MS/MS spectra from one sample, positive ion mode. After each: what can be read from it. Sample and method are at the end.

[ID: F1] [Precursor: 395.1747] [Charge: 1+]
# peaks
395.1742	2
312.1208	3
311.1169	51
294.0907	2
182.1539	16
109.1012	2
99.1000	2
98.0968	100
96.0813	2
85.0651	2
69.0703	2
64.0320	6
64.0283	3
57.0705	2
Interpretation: Fragments with one fitting formula: 98.0968 C6H12N+. It comes off at 6.3 min.

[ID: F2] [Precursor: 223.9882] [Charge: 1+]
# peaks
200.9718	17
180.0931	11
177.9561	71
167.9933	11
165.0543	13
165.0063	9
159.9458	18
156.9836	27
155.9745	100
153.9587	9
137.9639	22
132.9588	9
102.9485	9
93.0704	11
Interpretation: Reads as inorganic or metal-containing ion. Estimated probability 0.80. It comes off at 6.3 min.

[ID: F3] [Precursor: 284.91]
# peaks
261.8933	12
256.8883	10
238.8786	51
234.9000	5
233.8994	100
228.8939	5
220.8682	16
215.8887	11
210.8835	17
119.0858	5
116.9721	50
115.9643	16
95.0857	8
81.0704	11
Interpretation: Reads as inorganic or metal-containing ion. Estimated probability 0.80. It comes off at 6.3 min.

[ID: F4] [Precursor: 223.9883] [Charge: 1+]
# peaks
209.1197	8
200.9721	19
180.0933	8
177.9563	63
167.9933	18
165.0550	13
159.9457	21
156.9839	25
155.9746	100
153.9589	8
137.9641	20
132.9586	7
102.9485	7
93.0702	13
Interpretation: Reads as inorganic or metal-containing ion. Estimated probability 0.80. It comes off at 6.2 min.

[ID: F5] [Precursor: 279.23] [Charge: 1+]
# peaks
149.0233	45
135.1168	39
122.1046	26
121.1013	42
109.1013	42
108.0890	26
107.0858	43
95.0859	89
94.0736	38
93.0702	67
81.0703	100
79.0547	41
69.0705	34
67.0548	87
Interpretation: Fragments with one fitting formula: 135.1168 C10H15+, 79.0547 C6H7+, 69.0705 C5H9+, 67.0548 C5H7+. It comes off at 6.3 min.

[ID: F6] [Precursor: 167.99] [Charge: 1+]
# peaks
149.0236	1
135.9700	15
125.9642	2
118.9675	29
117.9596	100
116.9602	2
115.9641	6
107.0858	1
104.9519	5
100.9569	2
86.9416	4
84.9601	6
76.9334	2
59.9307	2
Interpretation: Reads as inorganic or metal-containing ion. Estimated probability 0.80. It comes off at 6.2 min.

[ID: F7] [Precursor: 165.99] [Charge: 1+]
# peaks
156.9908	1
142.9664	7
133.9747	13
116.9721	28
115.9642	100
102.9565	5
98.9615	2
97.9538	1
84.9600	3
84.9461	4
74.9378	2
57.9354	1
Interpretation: Reads as inorganic or metal-containing ion. Estimated probability 0.80. It comes off at 6.2 min.

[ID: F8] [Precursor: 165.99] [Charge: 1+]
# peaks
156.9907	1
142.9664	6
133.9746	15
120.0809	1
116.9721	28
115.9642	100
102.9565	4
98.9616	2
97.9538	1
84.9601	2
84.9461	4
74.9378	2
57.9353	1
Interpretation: Reads as inorganic or metal-containing ion. Estimated probability 0.80. It comes off at 6.3 min.

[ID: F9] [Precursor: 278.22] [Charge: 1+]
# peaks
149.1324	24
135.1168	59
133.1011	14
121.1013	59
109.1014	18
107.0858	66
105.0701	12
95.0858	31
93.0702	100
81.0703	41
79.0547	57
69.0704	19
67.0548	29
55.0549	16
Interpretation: Best ion formula, uncertain: C18H29O2+. The selected precursor is its M+1 isotope peak. Estimated probability 0.66. It comes off at 6.2 min.

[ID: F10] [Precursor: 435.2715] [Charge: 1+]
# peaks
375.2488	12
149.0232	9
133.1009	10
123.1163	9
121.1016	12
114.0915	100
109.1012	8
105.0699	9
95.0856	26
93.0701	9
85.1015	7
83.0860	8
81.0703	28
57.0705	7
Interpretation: Fragments with one fitting formula: 149.0232 C8H5O3+, 133.1009 C10H13+, 114.0915 C6H12NO+, 109.1012 C8H13+, 105.0699 C8H9+, 95.0856 C7H11+, 93.0701 C7H9+, 85.1015 C6H13+, 83.0860 C6H11+, 81.0703 C6H9+, 57.0705 C4H9+. It comes off at 6.3 min.

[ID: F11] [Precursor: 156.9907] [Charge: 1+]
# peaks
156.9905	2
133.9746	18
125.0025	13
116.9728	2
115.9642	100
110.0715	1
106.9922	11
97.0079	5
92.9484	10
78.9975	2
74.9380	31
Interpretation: Reads as inorganic or metal-containing ion. A better scan would help confirm this. Estimated probability 0.78. It comes off at 6.2 min.

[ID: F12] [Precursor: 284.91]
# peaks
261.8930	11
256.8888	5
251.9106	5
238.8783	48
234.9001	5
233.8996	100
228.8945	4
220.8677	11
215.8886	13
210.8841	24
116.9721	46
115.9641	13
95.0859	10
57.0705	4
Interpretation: Reads as inorganic or metal-containing ion. Estimated probability 0.80. It comes off at 6.2 min.

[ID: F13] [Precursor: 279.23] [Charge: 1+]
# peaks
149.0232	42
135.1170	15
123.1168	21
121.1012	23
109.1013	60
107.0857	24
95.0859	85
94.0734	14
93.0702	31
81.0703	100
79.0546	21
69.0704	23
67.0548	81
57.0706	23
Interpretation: Fragments with one fitting formula: 123.1168 C9H15+, 79.0546 C6H7+, 69.0704 C5H9+, 67.0548 C5H7+, 57.0706 C4H9+. It comes off at 6.2 min.

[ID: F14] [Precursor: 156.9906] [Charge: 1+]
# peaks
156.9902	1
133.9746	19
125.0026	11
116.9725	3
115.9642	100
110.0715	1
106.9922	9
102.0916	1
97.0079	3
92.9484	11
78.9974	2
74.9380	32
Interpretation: Reads as inorganic or metal-containing ion. Estimated probability 0.80. It comes off at 6.3 min.

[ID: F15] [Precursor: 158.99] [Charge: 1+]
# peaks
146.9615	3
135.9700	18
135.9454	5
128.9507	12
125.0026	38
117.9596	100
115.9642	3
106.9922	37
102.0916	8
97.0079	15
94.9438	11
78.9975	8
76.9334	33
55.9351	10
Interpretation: Reads as inorganic or metal-containing ion. Estimated probability 0.80. It comes off at 6.2 min.

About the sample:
Sample origin: Euphorbiaceae
Acquired on: Q-Exactive Plus
Preparation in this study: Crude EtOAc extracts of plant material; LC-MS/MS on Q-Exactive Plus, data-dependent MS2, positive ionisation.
Setting: New Caledonia
Method: Q-Exactive Plus, ddMS2, positive mode
Material: plant crude extract
Extract: ethyl acetate
Study: New Caledonian Euphorbiaceae part2
Accession: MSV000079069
